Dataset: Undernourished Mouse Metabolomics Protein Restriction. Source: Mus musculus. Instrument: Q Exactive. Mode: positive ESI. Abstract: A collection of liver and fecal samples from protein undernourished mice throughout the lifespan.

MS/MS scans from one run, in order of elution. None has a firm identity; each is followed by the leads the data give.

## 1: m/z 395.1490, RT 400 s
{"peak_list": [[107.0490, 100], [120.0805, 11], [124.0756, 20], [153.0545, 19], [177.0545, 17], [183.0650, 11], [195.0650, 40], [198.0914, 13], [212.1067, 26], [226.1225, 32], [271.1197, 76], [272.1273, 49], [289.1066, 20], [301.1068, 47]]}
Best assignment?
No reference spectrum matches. Formula: undetermined. Small ions: 153.0545 C8H9O3+, 124.0756 C7H10NO+, 120.0805 C8H10N+, 107.0490 C7H7O+.

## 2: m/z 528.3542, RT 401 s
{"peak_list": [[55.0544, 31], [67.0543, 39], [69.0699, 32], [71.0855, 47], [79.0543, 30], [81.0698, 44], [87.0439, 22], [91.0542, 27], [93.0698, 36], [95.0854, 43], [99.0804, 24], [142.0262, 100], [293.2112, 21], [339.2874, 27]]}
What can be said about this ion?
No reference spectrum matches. Formula: undetermined. Small ions: 99.0804 C6H11O+, 95.0854 C7H11+, 93.0698 C7H9+, 91.0542 C7H7+, 87.0439 C4H7O2+, 81.0698 C6H9+, 79.0543 C6H7+, 71.0855 C5H11+, 69.0699 C5H9+, 67.0543 C5H7+, 55.0544 C4H7+.

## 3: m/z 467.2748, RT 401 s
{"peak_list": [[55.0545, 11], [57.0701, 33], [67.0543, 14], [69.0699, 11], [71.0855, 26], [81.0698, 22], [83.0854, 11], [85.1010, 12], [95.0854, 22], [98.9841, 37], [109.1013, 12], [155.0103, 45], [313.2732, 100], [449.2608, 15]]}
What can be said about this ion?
Best ion formula, uncertain: C22H44O8P+.
Annotated peaks: m/z 55.0545 C4H7+; m/z 57.0701 C4H9+; m/z 67.0543 C5H7+; m/z 69.0699 C5H9+; m/z 71.0855 C5H11+; m/z 81.0698 C6H9+; m/z 83.0854 C6H11+; m/z 85.1010 C6H13+; m/z 95.0854 C7H11+; m/z 98.9841 H4O4P+; m/z 109.1013 C8H13+; m/z 155.0103 C3H8O5P+; m/z 313.2732 C19H37O3+

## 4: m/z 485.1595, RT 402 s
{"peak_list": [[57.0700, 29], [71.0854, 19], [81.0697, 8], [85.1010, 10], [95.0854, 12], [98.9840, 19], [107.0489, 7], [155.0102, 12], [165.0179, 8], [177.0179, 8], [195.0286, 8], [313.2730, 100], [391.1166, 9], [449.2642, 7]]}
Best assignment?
Ion C29H25O7+, likely [M+H]+ of C29H24O7; structure open. Some main peaks are unassigned, so the spectrum may be mixed.

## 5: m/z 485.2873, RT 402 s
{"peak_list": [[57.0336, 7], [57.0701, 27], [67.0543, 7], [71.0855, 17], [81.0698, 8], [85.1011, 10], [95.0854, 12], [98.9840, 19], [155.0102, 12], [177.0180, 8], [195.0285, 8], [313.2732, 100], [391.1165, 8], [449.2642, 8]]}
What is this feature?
Tentatively the lipid LPG 16:0 (C22H45O9P, [M+H]+).
Annotated peaks: m/z 57.0336 C3H5O+; m/z 57.0701 C4H9+; m/z 67.0543 C5H7+; m/z 71.0855 C5H11+; m/z 81.0698 C6H9+; m/z 85.1011 C6H13+; m/z 95.0854 C7H11+; m/z 98.9840 H4O4P+; m/z 155.0102 C3H8O5P+; m/z 177.0180 C9H5O4+; m/z 195.0285 C9H7O5+; m/z 313.2732 C19H37O3+; m/z 449.2642 C22H42O7P+ (2 H2O lost)

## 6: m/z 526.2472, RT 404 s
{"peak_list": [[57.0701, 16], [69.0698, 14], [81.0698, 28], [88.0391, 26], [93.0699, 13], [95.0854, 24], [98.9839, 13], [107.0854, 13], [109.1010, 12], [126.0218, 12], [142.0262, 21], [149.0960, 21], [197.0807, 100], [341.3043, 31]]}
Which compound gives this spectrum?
Best ion formula, uncertain: C26H40NO8S+.
Possible structures for C26H39NO8S [M+H]+ (probability): COc1c(O)c(C)c(CC=C(C)CCC=C(C)CCC=C(C)C(=O)NCCS(=O)(=O)O)c(O)c1OC (in silico) (20%); something else (80%)
Annotated peaks: m/z 57.0701 C4H9+; m/z 69.0698 C5H9+; m/z 81.0698 C6H9+; m/z 88.0391 C3H6NO2+; m/z 93.0699 C7H9+; m/z 95.0854 C7H11+; m/z 107.0854 C8H11+; m/z 109.1010 C8H13+; m/z 126.0218 C2H8NO3S+; m/z 142.0262 C6H6O4+•; m/z 149.0960 C10H13O+; m/z 197.0807 C10H13O4+

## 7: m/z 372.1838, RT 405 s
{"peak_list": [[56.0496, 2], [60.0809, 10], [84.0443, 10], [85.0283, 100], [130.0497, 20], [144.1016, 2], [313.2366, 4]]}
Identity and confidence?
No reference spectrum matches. Tentative formulas, best first: C18H30NO5S+ 0.81. If C18H30NO5S+: main product ions: 130.0497 C5H8NO3+, 85.0283 C4H5O2+, 84.0443 C4H6NO+, 60.0809 C3H10N+.

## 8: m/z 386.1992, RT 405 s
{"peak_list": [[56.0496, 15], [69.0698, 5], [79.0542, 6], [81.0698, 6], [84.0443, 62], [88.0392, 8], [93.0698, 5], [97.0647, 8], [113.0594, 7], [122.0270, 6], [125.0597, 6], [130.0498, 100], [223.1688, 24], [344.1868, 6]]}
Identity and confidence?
Ion C19H32NO5S+, likely [M+H]+ of C19H31NO5S; structure open.
Annotated peaks: m/z 56.0496 C3H6N+; m/z 69.0698 C5H9+; m/z 79.0542 C6H7+; m/z 81.0698 C6H9+; m/z 84.0443 C4H6NO+; m/z 88.0392 C3H6NO2+; m/z 93.0698 C7H9+; m/z 97.0647 C6H9O+; m/z 113.0594 C6H9O2+; m/z 122.0270 C3H8NO2S+; m/z 125.0597 C7H9O2+; m/z 130.0498 C5H8NO3+; m/z 223.1688 C14H23O2+

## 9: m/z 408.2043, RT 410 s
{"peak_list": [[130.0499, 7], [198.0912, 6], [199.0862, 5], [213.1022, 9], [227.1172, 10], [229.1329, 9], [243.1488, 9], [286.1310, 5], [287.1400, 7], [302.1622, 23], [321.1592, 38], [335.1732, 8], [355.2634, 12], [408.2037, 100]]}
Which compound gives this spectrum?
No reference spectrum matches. Formula: undetermined. Small ions: 130.0499 C5H8NO3+.

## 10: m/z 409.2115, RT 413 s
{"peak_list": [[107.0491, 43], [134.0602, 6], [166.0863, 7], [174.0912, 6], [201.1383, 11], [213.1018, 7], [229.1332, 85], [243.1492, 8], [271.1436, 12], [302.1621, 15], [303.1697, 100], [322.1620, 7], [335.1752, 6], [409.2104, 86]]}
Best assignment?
Best ion formula, uncertain: C24H29N2O4+.
Annotated peaks: m/z 107.0491 C7H7O+; m/z 134.0602 C8H8NO+; m/z 166.0863 C9H12NO2+; m/z 174.0912 C11H12NO+; m/z 201.1383 C13H17N2+; m/z 213.1018 C13H13N2O+; m/z 229.1332 C14H17N2O+; m/z 243.1492 C15H19N2O+; m/z 271.1436 C16H19N2O2+; m/z 302.1621 C17H22N2O3+•; m/z 303.1697 C17H23N2O3+; m/z 335.1752 C21H23N2O2+ (C3H6O2 lost); m/z 409.2104 C24H29N2O4+ precursor

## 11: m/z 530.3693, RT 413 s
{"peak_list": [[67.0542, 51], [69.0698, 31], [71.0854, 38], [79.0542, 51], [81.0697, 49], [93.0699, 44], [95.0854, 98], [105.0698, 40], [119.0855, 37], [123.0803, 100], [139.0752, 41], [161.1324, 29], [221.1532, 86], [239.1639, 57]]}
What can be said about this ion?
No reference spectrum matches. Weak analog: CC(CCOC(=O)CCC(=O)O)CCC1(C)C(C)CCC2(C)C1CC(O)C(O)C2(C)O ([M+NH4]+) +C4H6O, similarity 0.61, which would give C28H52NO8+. Tentative formulas, best first: C28H52NO8+ 0.77. If C28H52NO8+: peaks explained: 239.1639 C14H23O3+, 221.1532 C14H21O2+, 161.1324 C12H17+, 139.0752 C8H11O2+, 123.0803 C8H11O+, 119.0855 C9H11+, 105.0698 C8H9+, 95.0854 C7H11+, 93.0699 C7H9+, 81.0697 C6H9+, 79.0542 C6H7+, 71.0854 C5H11+, 69.0698 C5H9+, 67.0542 C5H7+.

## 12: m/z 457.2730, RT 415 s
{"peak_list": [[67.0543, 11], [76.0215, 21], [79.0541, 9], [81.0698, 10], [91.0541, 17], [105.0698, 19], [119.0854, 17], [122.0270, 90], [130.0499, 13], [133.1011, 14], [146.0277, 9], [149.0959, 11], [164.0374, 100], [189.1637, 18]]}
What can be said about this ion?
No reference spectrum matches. Tentative formulas, best first: C23H41N2O5S+ 0.67. Top candidate: [M+H]+ of C23H40N2O5S. If C23H41N2O5S+: peaks explained: 189.1637 C14H21+, 164.0374 C5H10NO3S+, 149.0959 C10H13O+, 146.0277 C5H8NO2S+, 133.1011 C10H13+, 130.0499 C5H8NO3+, 122.0270 C3H8NO2S+, 119.0854 C9H11+, 105.0698 C8H9+, 91.0541 C7H7+, 81.0698 C6H9+, 79.0541 C6H7+, 76.0215 C2H6NS+, 67.0543 C5H7+.

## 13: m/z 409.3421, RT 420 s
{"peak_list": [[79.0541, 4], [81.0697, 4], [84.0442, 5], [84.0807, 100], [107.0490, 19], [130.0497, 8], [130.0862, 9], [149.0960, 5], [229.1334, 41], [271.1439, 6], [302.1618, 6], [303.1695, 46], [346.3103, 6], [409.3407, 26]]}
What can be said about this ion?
Ion C24H45N2O3+, likely [M+H]+ of C24H44N2O3; structure open. Class: Carboxylic acids and derivatives.
Annotated peaks: m/z 79.0541 C6H7+; m/z 81.0697 C6H9+; m/z 84.0442 C4H6NO+; m/z 84.0807 C5H10N+; m/z 107.0490 C7H7O+; m/z 130.0497 C5H8NO3+; m/z 130.0862 C6H12NO2+; m/z 149.0960 C10H13O+; m/z 346.3103 C23H40NO+ (CH5NO2 lost); m/z 409.3407 C24H45N2O3+ precursor

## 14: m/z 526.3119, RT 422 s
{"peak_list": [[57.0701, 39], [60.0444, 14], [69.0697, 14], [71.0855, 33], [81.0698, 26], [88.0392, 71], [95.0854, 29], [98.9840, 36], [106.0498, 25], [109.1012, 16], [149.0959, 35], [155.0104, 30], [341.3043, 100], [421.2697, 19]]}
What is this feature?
Tentatively the lipid LPS 18:0 (C24H48NO9P, [M+H]+).
Annotated peaks: m/z 57.0701 C4H9+; m/z 60.0444 C2H6NO+; m/z 69.0697 C5H9+; m/z 71.0855 C5H11+; m/z 81.0698 C6H9+; m/z 88.0392 C3H6NO2+; m/z 95.0854 C7H11+; m/z 98.9840 H4O4P+; m/z 106.0498 C3H8NO3+; m/z 109.1012 C8H13+; m/z 149.0959 C10H13O+; m/z 155.0104 C3H8O5P+; m/z 341.3043 C21H41O3+; m/z 421.2697 C21H42O6P+

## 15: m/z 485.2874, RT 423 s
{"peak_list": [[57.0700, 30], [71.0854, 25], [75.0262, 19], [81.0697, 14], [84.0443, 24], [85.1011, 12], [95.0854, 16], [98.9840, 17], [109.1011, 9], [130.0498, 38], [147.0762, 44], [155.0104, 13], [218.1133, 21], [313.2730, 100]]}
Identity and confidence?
Tentatively the lipid LPG 16:0 (C22H45O9P, [M+H]+).
Annotated peaks: m/z 57.0700 C4H9+; m/z 71.0854 C5H11+; m/z 81.0697 C6H9+; m/z 85.1011 C6H13+; m/z 95.0854 C7H11+; m/z 98.9840 H4O4P+; m/z 109.1011 C8H13+; m/z 155.0104 C3H8O5P+; m/z 313.2730 C19H37O3+

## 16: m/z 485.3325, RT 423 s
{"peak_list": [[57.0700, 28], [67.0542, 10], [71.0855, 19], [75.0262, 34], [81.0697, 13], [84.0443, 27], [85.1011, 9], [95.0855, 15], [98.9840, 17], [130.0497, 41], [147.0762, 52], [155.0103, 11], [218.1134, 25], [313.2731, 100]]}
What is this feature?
Ion C24H45N4O6+, likely [M+H]+ of C24H44N4O6; structure open. A better scan would help confirm this.
Possible structures for C24H44N4O6 [M+H]+ (probability): CCCCCCCCCCCCCC(=O)NCC(=O)NC(C)C(=O)NC(CCC(N)=O)C(=O)O (40%); something else (60%)
Annotated peaks: m/z 57.0700 C4H9+; m/z 67.0542 C5H7+; m/z 71.0855 C5H11+; m/z 81.0697 C6H9+; m/z 84.0443 C4H6NO+; m/z 85.1011 C6H13+; m/z 95.0855 C7H11+; m/z 130.0497 C5H8NO3+; m/z 147.0762 C5H11N2O3+; m/z 218.1134 C8H16N3O4+; m/z 313.2731 C19H37O3+

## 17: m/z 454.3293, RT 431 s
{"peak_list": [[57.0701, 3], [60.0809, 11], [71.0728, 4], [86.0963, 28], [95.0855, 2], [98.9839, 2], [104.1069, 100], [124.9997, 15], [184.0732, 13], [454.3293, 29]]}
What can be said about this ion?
Likely the lipid LPC O-14:0 (C22H48NO6P, [M+H]+).
Annotated peaks: m/z 60.0809 C3H10N+; m/z 86.0963 C5H12N+; m/z 104.1069 C5H14NO+; m/z 124.9997 C2H6O4P+; m/z 184.0732 C5H15NO4P+; m/z 454.3293 C22H49NO6P+ precursor

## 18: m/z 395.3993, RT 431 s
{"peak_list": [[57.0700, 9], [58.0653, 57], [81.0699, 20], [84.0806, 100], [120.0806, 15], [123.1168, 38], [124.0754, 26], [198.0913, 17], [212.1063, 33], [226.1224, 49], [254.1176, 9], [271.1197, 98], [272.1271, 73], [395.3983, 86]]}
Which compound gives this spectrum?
Likely N-(2,2,6,6-tetramethylpiperidin-4-yl)hexadecanamide, CCCCCCCCCCCCCCCC(=O)NC1CC(C)(C)NC(C)(C)C1 or a close isomer (C25H50N2O, [M+H]+).

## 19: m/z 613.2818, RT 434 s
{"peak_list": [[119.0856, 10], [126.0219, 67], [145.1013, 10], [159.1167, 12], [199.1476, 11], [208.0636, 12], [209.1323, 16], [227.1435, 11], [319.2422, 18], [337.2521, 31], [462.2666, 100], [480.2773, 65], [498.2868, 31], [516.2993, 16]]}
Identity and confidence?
Composition C26H49N2O10S2+; not identified further. Class: Steroids and steroid derivatives.
Annotated peaks: m/z 119.0856 C9H11+; m/z 126.0219 C2H8NO3S+; m/z 145.1013 C11H13+; m/z 159.1167 C12H15+; m/z 199.1476 C15H19+; m/z 208.0636 C7H14NO4S+; m/z 227.1435 C16H19O+; m/z 516.2993 C26H46NO7S+ (H3NO3S lost)

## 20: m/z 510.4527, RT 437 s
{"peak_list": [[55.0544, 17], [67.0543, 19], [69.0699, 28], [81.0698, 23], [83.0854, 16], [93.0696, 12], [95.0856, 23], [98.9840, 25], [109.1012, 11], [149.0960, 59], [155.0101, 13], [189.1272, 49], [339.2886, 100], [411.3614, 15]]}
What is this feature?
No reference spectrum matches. Tentative formulas, best first: C31H60NO4+ 0.83. If C31H60NO4+: assigned ions: 411.3614 C29H47O+, 339.2886 C21H39O3+, 189.1272 C13H17O+, 149.0960 C10H13O+, 109.1012 C8H13+, 95.0856 C7H11+, 93.0696 C7H9+, 83.0854 C6H11+, 81.0698 C6H9+, 69.0699 C5H9+, 67.0543 C5H7+, 55.0544 C4H7+.

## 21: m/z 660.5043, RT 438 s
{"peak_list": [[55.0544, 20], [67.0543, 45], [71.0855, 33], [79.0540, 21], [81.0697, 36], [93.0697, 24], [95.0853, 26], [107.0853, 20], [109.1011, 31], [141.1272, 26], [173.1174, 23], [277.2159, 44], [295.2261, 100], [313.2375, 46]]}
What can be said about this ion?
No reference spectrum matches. Tentative formulas, best first: C36H70NO9+ 0.77. If C36H70NO9+: peaks explained: 313.2375 C18H33O4+, 295.2261 C18H31O3+, 277.2159 C18H29O2+, 173.1174 C9H17O3+, 141.1272 C9H17O+, 109.1011 C8H13+, 107.0853 C8H11+, 95.0853 C7H11+, 93.0697 C7H9+, 81.0697 C6H9+, 79.0540 C6H7+, 71.0855 C5H11+, 67.0543 C5H7+, 55.0544 C4H7+.

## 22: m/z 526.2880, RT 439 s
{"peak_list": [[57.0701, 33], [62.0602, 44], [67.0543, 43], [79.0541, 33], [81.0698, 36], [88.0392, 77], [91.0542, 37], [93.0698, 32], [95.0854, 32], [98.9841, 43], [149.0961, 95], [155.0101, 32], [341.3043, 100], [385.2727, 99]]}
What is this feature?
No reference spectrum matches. Formula: undetermined. Small ions: 149.0961 C10H13O+, 95.0854 C7H11+, 93.0698 C7H9+, 91.0542 C7H7+, 88.0392 C3H6NO2+, 81.0698 C6H9+, 79.0541 C6H7+, 67.0543 C5H7+, 62.0602 C2H8NO+, 57.0701 C4H9+.

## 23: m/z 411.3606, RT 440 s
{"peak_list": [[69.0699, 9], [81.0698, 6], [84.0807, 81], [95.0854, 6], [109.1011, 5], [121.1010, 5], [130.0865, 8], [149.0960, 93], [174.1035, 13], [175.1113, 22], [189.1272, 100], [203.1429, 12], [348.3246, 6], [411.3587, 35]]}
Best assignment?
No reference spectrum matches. Formula: undetermined. Small ions: 149.0960 C10H13O+, 130.0865 C6H12NO2+, 121.1010 C9H13+, 95.0854 C7H11+, 84.0807 C5H10N+, 81.0698 C6H9+, 69.0699 C5H9+.

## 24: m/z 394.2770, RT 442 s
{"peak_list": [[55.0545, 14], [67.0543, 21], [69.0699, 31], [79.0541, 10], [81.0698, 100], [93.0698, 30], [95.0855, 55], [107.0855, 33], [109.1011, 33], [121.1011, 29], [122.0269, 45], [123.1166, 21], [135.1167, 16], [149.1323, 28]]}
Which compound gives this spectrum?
Tentatively S-geranylgeranyl-cysteine, CC(C)=CCCC(C)=CCCC(C)=CCCC(C)=CCSCC(N)C(=O)O (C23H39NO2S, [M+H]+).
Possible structures for C23H39NO2S [M+H]+ (probability): S-geranylgeranyl-cysteine, CC(C)=CCCC(C)=CCCC(C)=CCCC(C)=CCSCC(N)C(=O)O (59%); CC(C)=CCCC(C)=CCC(C=C(C)CCC=C(C)C)SCC(N)C(=O)O (6%); CC(C)=CCCC(C)=CCCC(C)=CCCC(C)=CCNC(CS)C(=O)O (5%); CC(C)=CCCC(C)=CCCC(C)=CCCC(C)=CCOC(=O)C(N)CS (3%); something else (27%)
Annotated peaks: m/z 55.0545 C4H7+; m/z 67.0543 C5H7+; m/z 69.0699 C5H9+; m/z 79.0541 C6H7+; m/z 81.0698 C6H9+; m/z 93.0698 C7H9+; m/z 95.0855 C7H11+; m/z 107.0855 C8H11+; m/z 109.1011 C8H13+; m/z 121.1011 C9H13+; m/z 122.0269 C3H8NO2S+; m/z 123.1166 C9H15+; m/z 135.1167 C10H15+; m/z 149.1323 C11H17+

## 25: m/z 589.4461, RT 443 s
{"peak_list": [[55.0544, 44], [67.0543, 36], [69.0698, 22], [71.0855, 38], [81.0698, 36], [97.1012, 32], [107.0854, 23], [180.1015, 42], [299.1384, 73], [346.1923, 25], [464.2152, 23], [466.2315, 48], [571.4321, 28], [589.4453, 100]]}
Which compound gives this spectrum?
Composition C36H61O6+; not identified further. A better scan would help confirm this.
Annotated peaks: m/z 55.0544 C4H7+; m/z 67.0543 C5H7+; m/z 69.0698 C5H9+; m/z 71.0855 C5H11+; m/z 81.0698 C6H9+; m/z 97.1012 C7H13+; m/z 107.0854 C8H11+; m/z 589.4453 C36H61O6+ precursor

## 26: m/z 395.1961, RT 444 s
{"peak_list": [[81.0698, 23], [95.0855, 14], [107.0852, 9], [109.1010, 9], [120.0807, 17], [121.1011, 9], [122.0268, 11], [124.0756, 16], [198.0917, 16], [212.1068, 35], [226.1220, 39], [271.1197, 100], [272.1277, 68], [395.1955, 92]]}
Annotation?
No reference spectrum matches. Tentative formulas, best first: C23H27N2O4+ 0.74. Top candidate: [M+H]+ of C23H26N2O4. If C23H27N2O4+: fragments: 272.1277 C16H18NO3+, 226.1220 C15H16NO+, 212.1068 C14H14NO+, 198.0917 C13H12NO+, 124.0756 C7H10NO+, 121.1011 C9H13+, 120.0807 C8H10N+, 109.1010 C8H13+, 107.0852 C8H11+, 95.0855 C7H11+, 81.0698 C6H9+.

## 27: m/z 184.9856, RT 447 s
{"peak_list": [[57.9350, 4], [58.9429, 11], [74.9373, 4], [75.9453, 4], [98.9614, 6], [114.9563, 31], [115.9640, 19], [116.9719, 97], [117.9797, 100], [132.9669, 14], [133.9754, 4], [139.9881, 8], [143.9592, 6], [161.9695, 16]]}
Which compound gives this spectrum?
Likely inorganic or metal-containing ion.

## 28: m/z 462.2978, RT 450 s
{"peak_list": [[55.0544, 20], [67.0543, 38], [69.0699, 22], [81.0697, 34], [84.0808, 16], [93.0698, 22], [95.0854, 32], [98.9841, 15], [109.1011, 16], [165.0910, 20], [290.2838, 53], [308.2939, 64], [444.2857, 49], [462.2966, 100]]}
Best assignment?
Likely the lipid LPE O-18:3 (C23H44NO6P, [M+H]+).
Annotated peaks: m/z 55.0544 C4H7+; m/z 67.0543 C5H7+; m/z 69.0699 C5H9+; m/z 81.0697 C6H9+; m/z 84.0808 C5H10N+; m/z 93.0698 C7H9+; m/z 95.0854 C7H11+; m/z 98.9841 H4O4P+; m/z 109.1011 C8H13+; m/z 165.0910 C10H13O2+; m/z 290.2838 C20H36N+; m/z 308.2939 C20H38NO+; m/z 444.2857 C23H43NO5P+ (H2O lost); m/z 462.2966 C23H45NO6P+ precursor

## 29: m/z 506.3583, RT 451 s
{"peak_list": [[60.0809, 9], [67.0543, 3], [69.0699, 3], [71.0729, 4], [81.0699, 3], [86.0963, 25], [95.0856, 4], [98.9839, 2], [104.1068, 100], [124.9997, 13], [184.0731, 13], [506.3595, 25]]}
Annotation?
Likely the lipid LPC O-18:2 (C26H52NO6P, [M+H]+).
Annotated peaks: m/z 60.0809 C3H10N+; m/z 86.0963 C5H12N+; m/z 104.1068 C5H14NO+; m/z 124.9997 C2H6O4P+; m/z 184.0731 C5H15NO4P+; m/z 506.3595 C26H53NO6P+ precursor
